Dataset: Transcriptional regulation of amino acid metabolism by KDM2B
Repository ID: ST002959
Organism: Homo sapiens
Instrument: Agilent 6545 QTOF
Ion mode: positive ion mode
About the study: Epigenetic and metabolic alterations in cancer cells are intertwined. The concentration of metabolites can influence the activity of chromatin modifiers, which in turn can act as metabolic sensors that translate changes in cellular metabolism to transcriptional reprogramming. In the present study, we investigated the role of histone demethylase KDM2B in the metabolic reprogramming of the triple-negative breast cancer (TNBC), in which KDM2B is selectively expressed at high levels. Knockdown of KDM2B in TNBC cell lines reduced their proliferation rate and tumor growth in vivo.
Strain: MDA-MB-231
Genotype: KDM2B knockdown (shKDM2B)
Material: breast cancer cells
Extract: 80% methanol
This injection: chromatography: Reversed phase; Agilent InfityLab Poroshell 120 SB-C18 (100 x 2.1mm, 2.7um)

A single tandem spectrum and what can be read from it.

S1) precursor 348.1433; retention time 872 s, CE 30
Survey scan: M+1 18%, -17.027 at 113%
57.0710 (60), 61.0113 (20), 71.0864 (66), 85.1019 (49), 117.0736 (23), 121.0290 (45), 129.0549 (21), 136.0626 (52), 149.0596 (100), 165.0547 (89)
Likely formula C18H18O6 ([M+NH4]+, ion C18H22NO6+). (p = 0.77).
Peaks: 57.0710 = C4H9+ | 71.0864 = C5H11+ | 85.1019 = C6H13+ | 121.0290 = C7H5O2+ | 129.0549 = C6H9O3+ | 149.0596 = C9H9O2+ | 165.0547 = C9H9O3+
